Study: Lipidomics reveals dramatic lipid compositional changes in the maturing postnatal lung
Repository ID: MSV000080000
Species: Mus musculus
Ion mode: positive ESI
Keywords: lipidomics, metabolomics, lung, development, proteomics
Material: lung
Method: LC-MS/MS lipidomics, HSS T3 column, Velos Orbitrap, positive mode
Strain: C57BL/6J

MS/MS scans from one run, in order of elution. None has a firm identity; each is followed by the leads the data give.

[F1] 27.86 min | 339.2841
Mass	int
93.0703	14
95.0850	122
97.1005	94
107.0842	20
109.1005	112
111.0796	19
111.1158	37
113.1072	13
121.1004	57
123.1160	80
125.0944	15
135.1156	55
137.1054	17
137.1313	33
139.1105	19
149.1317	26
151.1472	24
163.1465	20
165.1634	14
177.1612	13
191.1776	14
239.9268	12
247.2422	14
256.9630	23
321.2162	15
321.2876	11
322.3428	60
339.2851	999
Fragments with one fitting formula: 139.1105 C9H15O+, 137.1313 C10H17+, 135.1156 C10H15+, 123.1160 C9H15+, 121.1004 C9H13+, 111.1158 C8H15+, 111.0796 C7H11O+, 109.1005 C8H13+, 107.0842 C8H11+, 97.1005 C7H13+, 95.0850 C7H11+.

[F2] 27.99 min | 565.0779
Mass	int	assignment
99.0664	34
104.1063	532	C5H14NO+
115.8563	37
116.9660	49
128.9521	46
160.8294	35
184.0717	999	C5H15NO4P+
195.0347	632
247.8883	34
297.3571	29
304.7135	32
310.9942	49
322.3242	37
326.8273	49
328.9186	41	C5H3N2O11P2+
329.0031	137	C8H13NO9P2+•
352.0583	35
371.0524	112	C14H17N2O6P2+
408.1342	32
482.7832	46
544.4283	36
546.3825	59
Tentative composition C16H27N2O16P2+. A better scan would help confirm this. Confidence 0.67.
Structure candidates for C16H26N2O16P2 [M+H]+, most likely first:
dTDP-D-glucose, Cc1cn(C2CC(O)C(COP(=O)(O)OP(=O)(O)OC3OC(CO)C(O)C(O)C3O)O2)c(=O)[nH]c1=O: 0.23
not listed: 0.77

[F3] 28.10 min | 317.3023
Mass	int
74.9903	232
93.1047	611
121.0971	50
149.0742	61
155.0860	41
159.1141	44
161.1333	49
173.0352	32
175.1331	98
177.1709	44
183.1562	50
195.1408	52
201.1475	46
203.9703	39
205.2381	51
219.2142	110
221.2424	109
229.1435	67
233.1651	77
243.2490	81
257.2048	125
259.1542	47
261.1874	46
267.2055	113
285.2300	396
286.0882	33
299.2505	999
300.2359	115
Tentative composition C19H41O3+. Much of the strong signal is not assigned to this ion.

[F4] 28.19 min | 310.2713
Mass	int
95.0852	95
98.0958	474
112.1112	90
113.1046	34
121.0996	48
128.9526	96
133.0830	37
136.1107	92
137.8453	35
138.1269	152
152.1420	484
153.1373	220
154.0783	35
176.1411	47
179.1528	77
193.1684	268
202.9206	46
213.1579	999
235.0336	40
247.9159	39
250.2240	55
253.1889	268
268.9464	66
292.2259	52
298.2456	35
Tentative composition C19H36NO2+. A better scan would help confirm this.

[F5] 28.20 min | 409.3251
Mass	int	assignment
93.0692	96	C7H9+
95.0849	308	C7H11+
105.0691	86	C8H9+
107.0848	146	C8H11+
109.1004	279	C8H13+
121.1002	226	C9H13+
123.1160	153	C9H15+
131.0845	88	C10H11+
135.1157	216	C10H15+
137.1313	96	C10H17+
145.0998	83	C11H13+
149.1311	184	C11H17+
151.0741	695	C9H11O2+
163.1469	114	C12H19+
165.0896	120	C10H13O2+
173.1312	107	C13H17+
187.1466	90	C14H19+
191.1051	245	C12H15O2+
203.1050	115	C13H15O2+
203.1776	165	C15H23+
205.1203	83	C13H17O2+
205.1933	183	C15H25+
219.2090	136	C16H27+
273.1822	86
289.2869	124	C21H37+
299.2709	315	C22H35+
317.2814	999	C22H37O+
335.2918	155	C22H39O2+
Probably MG 22:3, C25H44O4, as [M+H]+. Confidence 0.89.

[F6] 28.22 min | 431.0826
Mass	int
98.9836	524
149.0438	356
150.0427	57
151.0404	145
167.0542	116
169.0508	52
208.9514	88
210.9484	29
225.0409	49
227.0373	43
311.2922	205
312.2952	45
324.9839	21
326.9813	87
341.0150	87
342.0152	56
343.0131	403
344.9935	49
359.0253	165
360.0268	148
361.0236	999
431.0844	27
Reads as metal adduct ion. Confidence 0.54.

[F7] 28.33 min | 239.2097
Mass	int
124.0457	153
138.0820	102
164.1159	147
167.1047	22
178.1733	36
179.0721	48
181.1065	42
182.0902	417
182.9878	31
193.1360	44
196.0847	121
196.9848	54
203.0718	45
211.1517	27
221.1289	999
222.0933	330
Ion formula C14H27N2O+; adduct and structure open. A better scan would help confirm this. Much of the strong signal is not assigned to this ion.

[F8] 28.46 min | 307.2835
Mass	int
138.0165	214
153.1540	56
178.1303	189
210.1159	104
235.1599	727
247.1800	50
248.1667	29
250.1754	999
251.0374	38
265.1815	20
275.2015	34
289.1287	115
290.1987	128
Ion formula C18H35N4+; adduct and structure open. A better scan would help confirm this. Much of the strong signal is not assigned to this ion.

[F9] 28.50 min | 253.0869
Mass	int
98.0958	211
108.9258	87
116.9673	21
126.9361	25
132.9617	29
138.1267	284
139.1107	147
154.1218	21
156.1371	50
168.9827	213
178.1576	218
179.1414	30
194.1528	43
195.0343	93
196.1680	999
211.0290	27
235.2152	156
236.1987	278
Fragments with one fitting formula: 139.1107 C9H15O+.

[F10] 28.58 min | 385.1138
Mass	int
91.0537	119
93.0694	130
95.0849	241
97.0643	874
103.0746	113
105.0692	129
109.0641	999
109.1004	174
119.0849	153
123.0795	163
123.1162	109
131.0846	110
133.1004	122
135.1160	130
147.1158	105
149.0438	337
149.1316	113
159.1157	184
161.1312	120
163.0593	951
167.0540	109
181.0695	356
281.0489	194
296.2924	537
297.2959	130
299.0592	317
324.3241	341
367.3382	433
Fragments with one fitting formula: 161.1312 C12H17+, 159.1157 C12H15+, 149.1316 C11H17+, 147.1158 C11H15+, 135.1160 C10H15+, 133.1004 C10H13+, 131.0846 C10H11+, 123.1162 C9H15+, 123.0795 C8H11O+, 119.0849 C9H11+, 109.1004 C8H13+, 109.0641 C7H9O+, 105.0692 C8H9+, 103.0746 C5H11O2+, 97.0643 C6H9O+, 95.0849 C7H11+, 93.0694 C7H9+, 91.0537 C7H7+.

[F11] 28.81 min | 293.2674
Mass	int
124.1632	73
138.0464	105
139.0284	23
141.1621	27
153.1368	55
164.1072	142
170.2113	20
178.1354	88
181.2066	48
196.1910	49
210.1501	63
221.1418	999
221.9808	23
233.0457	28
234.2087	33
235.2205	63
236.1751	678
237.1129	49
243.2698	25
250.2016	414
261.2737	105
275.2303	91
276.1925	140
Ion formula C17H33N4+; adduct and structure open. A better scan would help confirm this. Much of the strong signal is not assigned to this ion.

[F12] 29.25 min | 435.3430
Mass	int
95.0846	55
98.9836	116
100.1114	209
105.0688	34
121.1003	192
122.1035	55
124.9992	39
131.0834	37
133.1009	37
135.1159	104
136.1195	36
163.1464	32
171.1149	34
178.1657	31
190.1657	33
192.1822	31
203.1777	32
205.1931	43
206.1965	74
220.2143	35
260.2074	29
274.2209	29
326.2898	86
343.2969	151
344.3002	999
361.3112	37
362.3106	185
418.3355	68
Ion formula C27H47O4+; adduct and structure open. Much of the strong signal is not assigned to this ion.

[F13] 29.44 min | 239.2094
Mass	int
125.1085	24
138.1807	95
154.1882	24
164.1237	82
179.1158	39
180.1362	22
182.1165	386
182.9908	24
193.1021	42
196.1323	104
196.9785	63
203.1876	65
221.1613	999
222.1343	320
Ion formula C14H27N2O+; adduct and structure open. A better scan would help confirm this. Much of the strong signal is not assigned to this ion.

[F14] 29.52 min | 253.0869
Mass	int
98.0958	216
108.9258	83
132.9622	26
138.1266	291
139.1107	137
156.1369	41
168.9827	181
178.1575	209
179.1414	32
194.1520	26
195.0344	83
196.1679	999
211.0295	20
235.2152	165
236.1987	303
Fragments with one fitting formula: 139.1107 C9H15O+.

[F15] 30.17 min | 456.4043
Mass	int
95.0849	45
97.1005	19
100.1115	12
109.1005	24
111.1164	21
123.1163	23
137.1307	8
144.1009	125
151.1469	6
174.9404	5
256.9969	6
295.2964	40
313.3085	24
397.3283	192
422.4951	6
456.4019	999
Fragments with one fitting formula: 144.1009 C7H14NO2+, 123.1163 C9H15+, 111.1164 C8H15+, 109.1005 C8H13+, 100.1115 C6H14N+, 97.1005 C7H13+, 95.0849 C7H11+.

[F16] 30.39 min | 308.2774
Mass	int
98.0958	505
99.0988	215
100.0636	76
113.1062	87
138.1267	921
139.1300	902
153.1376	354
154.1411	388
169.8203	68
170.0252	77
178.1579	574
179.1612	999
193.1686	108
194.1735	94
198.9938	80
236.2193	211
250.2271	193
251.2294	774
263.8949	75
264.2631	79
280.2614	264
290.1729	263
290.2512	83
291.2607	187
Fragments with one fitting formula: 113.1062 C6H13N2+, 98.0958 C6H12N+.

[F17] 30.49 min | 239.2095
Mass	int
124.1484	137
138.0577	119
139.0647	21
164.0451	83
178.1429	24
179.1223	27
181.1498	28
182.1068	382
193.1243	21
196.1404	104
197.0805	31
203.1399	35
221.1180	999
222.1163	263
Ion formula C14H27N2O+; adduct and structure open. A better scan would help confirm this. Much of the strong signal is not assigned to this ion.

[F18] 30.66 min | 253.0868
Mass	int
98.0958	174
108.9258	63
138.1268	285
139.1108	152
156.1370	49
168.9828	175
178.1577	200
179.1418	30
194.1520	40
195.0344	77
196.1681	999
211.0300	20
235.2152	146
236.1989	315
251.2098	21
Fragments with one fitting formula: 139.1108 C9H15O+.

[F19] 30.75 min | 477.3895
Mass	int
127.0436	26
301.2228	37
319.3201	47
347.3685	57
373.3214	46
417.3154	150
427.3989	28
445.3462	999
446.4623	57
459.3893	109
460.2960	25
Ion formula C30H53O4+; adduct and structure open. A better scan would help confirm this. Much of the strong signal is not assigned to this ion.
